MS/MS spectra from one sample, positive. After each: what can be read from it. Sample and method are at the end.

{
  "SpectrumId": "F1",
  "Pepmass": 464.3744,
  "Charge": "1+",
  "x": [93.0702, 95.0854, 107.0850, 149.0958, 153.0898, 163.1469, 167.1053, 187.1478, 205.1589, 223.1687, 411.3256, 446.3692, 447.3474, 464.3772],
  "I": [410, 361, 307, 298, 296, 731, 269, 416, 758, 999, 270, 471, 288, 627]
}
Precursor loses NH3 to 447.3474. By mass alone: 149.0958 C10H13O+, 107.0850 C8H11+, 95.0854 C7H11+, 93.0702 C7H9+.

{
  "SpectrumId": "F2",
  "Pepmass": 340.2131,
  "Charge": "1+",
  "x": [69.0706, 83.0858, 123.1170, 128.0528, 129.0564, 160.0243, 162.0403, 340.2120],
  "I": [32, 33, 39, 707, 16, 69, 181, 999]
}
Tentative formulas, best first: C19H34NS2+ 0.28. By mass alone: 123.1170 C9H15+.

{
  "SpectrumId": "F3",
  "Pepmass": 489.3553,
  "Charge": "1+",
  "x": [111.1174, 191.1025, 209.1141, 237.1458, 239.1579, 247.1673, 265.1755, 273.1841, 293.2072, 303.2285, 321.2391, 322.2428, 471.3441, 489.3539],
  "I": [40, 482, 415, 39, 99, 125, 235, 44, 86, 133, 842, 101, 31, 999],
  "label": ["C8H15+", "", "C10H18NaO3+", "C12H22NaO3+", "", "C14H24NaO2+", "C14H26NaO3+", "", "C16H30NaO3+", "C18H32NaO2+", "C18H34NaO3+", "", "", "C28H50NaO5+ precursor"]
}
Tentative composition C28H50NaO5+.

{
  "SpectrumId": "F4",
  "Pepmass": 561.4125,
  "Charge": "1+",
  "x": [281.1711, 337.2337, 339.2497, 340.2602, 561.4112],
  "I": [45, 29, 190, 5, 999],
  "label": ["C14H26NaO4+", "C18H34NaO4+", "C18H36NaO4+", "", "C32H58NaO6+ precursor"]
}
Tentative composition C32H58NaO6+.

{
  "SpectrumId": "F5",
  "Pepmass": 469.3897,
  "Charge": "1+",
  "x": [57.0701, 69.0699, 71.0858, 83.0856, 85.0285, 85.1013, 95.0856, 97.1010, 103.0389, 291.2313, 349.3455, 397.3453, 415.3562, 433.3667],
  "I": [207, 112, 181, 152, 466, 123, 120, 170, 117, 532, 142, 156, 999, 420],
  "label": ["C4H9+", "C5H9+", "C5H11+", "C6H11+", "C4H5O2+", "C6H13+", "C7H11+", "C7H13+", "C4H7O3+", "", "C24H45O+", "C28H45O+ loss of H8O4", "C28H47O2+ loss of 3 H2O", "C28H49O3+ loss of 2 H2O"]
}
Tentative composition C28H53O5+. Another ion of the same compound would help confirm this.

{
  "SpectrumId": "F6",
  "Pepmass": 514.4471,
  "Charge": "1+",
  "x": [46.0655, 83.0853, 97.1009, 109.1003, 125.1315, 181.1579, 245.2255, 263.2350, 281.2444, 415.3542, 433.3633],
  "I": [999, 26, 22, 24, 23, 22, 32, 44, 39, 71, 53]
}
Tentative formulas, best first: C30H60NO5+ 0.81. If C30H60NO5+: peaks explained: 415.3542 C28H47O2+, 263.2350 C18H31O+.

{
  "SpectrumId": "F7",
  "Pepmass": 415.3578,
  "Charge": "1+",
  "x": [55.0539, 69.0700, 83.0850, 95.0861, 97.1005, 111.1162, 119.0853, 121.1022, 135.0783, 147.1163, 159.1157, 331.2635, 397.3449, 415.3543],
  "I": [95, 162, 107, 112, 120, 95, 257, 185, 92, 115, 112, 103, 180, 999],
  "label": ["C4H7+", "C5H9+", "C6H11+", "C7H11+", "C7H13+", "C8H15+", "C9H11+", "", "", "C11H15+", "C12H15+", "C22H35O2+ loss of C6H12", "C28H45O+ loss of H2O", "C28H47O2+ precursor"]
}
Tentative composition C28H47O2+. Possibly formed in the source.

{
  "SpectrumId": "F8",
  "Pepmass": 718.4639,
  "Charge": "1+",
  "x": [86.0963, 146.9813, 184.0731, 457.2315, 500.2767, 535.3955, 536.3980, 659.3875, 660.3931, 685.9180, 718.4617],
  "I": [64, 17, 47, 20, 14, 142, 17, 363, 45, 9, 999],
  "label": ["C5H12N+", "C2H5NaO4P+", "", "C21H39NaO7P+", "", "", "", "C32H61NaO10P+ loss of C3H9N", "", "", "C35H70NNaO10P+ precursor"]
}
A weak lead: PC 27:0;O2, C35H70NO10P, [M+Na]+.

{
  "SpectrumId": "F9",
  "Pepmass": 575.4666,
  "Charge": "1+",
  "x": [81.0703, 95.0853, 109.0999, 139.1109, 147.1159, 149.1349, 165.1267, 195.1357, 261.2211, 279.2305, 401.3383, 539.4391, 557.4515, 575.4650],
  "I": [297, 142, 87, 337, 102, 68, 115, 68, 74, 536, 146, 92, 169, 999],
  "label": ["C6H9+", "C7H11+", "C8H13+", "C9H15O+", "C11H15+", "", "C11H17O+", "", "C18H29O+", "C18H31O2+", "", "", "", "C36H63O5+ precursor"]
}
Tentative composition C36H63O5+.

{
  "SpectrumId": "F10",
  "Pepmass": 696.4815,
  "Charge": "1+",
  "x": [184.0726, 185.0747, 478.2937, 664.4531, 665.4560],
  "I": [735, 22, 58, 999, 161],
  "label": ["C5H15NO4P+", "", "C23H45NO7P+", "C34H67NO9P+ loss of CH4O", ""]
}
Tentative composition C35H71NO10P+. Class: Glycerophospholipids. Another ion of the same compound would help confirm this.

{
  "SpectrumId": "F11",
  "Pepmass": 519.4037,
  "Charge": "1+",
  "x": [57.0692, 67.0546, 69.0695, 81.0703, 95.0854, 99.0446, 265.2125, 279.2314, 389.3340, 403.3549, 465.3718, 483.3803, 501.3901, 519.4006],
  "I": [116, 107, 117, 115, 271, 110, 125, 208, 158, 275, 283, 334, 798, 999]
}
Precursor loses H2O to 501.3901, 2 H2O to 483.3803, 3 H2O to 465.3718. By mass alone: 99.0446 C5H7O2+, 95.0854 C7H11+, 81.0703 C6H9+, 69.0695 C5H9+, 67.0546 C5H7+, 57.0692 C4H9+.

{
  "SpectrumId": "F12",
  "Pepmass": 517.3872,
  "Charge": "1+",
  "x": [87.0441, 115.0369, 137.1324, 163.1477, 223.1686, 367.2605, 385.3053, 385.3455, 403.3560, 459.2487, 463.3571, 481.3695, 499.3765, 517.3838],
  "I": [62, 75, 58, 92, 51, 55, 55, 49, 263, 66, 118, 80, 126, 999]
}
Precursor loses H2O to 499.3765, C5H8O4 to 385.3455. By mass alone: 163.1477 C12H19+, 137.1324 C10H17+, 87.0441 C4H7O2+.

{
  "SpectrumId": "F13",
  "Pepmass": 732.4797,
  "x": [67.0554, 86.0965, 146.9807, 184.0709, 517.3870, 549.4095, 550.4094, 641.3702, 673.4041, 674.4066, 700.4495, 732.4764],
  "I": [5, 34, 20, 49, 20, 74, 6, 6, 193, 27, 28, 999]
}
Precursor loses CH4O to 700.4495, C3H9N to 673.4041. By mass alone: 86.0965 C5H12N+.

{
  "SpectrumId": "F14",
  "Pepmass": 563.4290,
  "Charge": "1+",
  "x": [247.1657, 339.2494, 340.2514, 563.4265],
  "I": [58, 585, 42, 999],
  "label": ["C14H24NaO2+", "C18H36NaO4+", "", "C32H60NaO6+ precursor"]
}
Tentative composition C32H60NaO6+.

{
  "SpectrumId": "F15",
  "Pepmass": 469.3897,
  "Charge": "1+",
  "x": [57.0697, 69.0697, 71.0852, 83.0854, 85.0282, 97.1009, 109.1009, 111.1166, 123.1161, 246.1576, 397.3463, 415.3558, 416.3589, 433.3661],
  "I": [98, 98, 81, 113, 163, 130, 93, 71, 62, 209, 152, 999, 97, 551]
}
Tentative formulas, best first: C28H53O5+ 0.79. Top candidate: [M+H]+ of C28H52O5. If C28H53O5+: peaks explained: 433.3661 C28H49O3+, 415.3558 C28H47O2+, 397.3463 C28H45O+, 123.1161 C9H15+, 111.1166 C8H15+, 109.1009 C8H13+, 97.1009 C7H13+, 85.0282 C4H5O2+, 83.0854 C6H11+, 71.0852 C5H11+, 69.0697 C5H9+, 57.0697 C4H9+. Precursor loses 2 H2O to 433.3661, 3 H2O to 415.3558.

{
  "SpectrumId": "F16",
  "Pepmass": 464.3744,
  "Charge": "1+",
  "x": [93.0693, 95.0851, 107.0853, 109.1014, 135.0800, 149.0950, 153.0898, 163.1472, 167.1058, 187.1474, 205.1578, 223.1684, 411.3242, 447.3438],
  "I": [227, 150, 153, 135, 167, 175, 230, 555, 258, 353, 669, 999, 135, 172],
  "label": ["C7H9+", "C7H11+", "C8H11+", "C8H13+", "C9H11O+", "C10H13O+", "C9H13O2+", "C12H19+", "C10H15O2+", "C14H19+", "C14H21O+", "C14H23O2+", "C28H43O2+ loss of 2 H2O + NH3", "C28H47O4+ loss of NH3"]
}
Tentative composition C28H50NO4+.

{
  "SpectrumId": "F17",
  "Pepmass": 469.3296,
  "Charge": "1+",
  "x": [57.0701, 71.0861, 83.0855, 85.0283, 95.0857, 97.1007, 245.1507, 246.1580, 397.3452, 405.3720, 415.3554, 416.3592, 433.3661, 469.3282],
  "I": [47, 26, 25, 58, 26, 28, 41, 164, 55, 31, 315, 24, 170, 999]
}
Tentative composition C28H46NaO4+. Another ion of the same compound would help confirm this.

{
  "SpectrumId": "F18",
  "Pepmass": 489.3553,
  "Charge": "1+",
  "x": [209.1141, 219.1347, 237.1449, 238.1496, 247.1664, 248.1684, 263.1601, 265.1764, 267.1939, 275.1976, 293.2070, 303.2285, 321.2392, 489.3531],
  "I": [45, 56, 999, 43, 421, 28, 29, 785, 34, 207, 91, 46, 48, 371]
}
Tentative formulas, best first: C28H50NaO5+ 0.12.

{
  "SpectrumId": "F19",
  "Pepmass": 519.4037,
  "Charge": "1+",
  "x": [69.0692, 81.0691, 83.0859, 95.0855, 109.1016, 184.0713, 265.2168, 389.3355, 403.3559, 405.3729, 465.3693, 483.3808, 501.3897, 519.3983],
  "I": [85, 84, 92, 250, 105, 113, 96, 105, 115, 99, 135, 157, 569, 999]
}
Precursor loses 2 H2O to 483.3808, 3 H2O to 465.3693. By mass alone: 109.1016 C8H13+, 95.0855 C7H11+, 83.0859 C6H11+, 81.0691 C6H9+, 69.0692 C5H9+.

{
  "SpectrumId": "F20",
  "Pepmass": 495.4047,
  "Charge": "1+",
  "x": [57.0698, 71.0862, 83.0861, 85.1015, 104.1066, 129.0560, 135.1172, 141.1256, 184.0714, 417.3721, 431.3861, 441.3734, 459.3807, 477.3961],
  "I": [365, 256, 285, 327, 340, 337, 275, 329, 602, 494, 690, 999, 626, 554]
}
Precursor loses 3 H2O to 441.3734, CH2O2 + H2O to 431.3861. By mass alone: 135.1172 C10H15+, 104.1066 C5H14NO+, 85.1015 C6H13+, 83.0861 C6H11+, 71.0862 C5H11+, 57.0698 C4H9+.

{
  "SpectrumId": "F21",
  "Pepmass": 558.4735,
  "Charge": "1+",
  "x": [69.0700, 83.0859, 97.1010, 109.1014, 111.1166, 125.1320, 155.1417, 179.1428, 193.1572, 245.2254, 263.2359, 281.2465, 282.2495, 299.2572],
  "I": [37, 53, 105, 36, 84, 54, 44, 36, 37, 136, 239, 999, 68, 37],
  "label": ["", "C6H11+", "C7H13+", "", "C8H15+", "C9H17+", "", "", "", "C18H29+", "C18H31O+", "C18H33O2+", "", ""]
}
Ion C32H64NO6+, likely [M+NH4]+ of C32H60O6; structure open.

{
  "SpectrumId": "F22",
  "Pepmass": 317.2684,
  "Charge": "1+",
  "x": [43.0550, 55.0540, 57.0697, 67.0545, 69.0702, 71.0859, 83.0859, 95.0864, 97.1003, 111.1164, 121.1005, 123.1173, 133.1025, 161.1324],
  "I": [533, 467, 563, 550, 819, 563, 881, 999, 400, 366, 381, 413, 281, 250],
  "label": ["C3H7+", "C4H7+", "C4H9+", "C5H7+", "C5H9+", "C5H11+", "C6H11+", "", "C7H13+", "C8H15+", "C9H13+", "C9H15+", "", "C12H17+"]
}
The ion is C18H37O4+. Class: Fatty Acyls.

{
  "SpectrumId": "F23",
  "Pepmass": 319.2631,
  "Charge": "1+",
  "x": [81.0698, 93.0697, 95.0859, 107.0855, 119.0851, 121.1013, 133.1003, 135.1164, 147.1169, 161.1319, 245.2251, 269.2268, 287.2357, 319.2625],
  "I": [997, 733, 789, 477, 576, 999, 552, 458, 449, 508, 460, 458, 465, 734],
  "label": ["C6H9+", "C7H9+", "C7H11+", "C8H11+", "C9H11+", "C9H13+", "C10H13+", "C10H15+", "C11H15+", "C12H17+", "C18H29+ loss of C3H6O2", "C20H29+ loss of CH6O2", "C20H31O+ loss of CH4O", "C21H35O2+ precursor"]
}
A weak lead: FA 20:3;O methyl ester, C21H36O3, [M+H-H2O]+.

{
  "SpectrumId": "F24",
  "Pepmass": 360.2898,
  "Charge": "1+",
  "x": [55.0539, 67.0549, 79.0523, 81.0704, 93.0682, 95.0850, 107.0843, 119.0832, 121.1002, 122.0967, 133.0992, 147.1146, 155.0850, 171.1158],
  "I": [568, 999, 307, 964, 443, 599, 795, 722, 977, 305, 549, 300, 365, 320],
  "label": ["C4H7+", "C5H7+", "", "C6H9+", "", "C7H11+", "C8H11+", "", "C9H13+", "C8H12N+", "", "", "C12H11+", "C13H15+"]
}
Tentative composition C23H38NO2+.

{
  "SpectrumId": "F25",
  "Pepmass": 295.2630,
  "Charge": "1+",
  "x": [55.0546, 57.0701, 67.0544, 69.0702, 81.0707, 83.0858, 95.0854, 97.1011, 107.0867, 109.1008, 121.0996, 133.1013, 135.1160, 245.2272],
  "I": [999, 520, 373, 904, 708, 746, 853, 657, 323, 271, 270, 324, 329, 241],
  "label": ["C4H7+", "C4H9+", "C5H7+", "C5H9+", "C6H9+", "C6H11+", "C7H11+", "C7H13+", "", "C8H13+", "", "C10H13+", "C10H15+", ""]
}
A weak lead: FA 18:1;O methyl ester, C19H36O3, [M+H-H2O]+.

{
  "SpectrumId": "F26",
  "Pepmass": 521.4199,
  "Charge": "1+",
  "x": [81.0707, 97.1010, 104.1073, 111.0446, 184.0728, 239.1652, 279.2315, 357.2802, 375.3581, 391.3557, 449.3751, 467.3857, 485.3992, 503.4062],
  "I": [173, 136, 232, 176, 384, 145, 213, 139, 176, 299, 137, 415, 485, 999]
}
Precursor loses 2 H2O to 485.3992, 3 H2O to 467.3857. By mass alone: 111.0446 C6H7O2+, 104.1073 C5H14NO+, 97.1010 C7H13+.

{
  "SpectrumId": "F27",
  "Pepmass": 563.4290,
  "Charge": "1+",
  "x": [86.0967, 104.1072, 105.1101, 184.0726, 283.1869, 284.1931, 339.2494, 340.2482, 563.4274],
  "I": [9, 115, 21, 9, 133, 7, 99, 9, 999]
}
By mass alone: 104.1072 C5H14NO+, 86.0967 C5H12N+.

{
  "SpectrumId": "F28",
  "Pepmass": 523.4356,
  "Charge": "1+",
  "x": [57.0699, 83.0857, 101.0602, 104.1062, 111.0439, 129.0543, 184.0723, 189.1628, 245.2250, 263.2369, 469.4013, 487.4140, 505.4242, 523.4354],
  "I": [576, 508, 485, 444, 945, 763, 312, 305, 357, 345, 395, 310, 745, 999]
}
Precursor loses H2O to 505.4242, 2 H2O to 487.4140, 3 H2O to 469.4013. By mass alone: 129.0543 C6H9O3+, 111.0439 C6H7O2+, 104.1062 C5H14NO+, 101.0602 C5H9O2+, 83.0857 C6H11+, 57.0699 C4H9+.

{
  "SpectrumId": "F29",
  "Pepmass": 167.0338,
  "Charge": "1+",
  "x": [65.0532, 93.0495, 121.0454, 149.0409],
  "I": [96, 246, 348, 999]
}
Reads as siloxane background ion.

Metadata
Sample origin: Homo sapiens
Acquired on: 6545 Q-TOF LC/MS
Study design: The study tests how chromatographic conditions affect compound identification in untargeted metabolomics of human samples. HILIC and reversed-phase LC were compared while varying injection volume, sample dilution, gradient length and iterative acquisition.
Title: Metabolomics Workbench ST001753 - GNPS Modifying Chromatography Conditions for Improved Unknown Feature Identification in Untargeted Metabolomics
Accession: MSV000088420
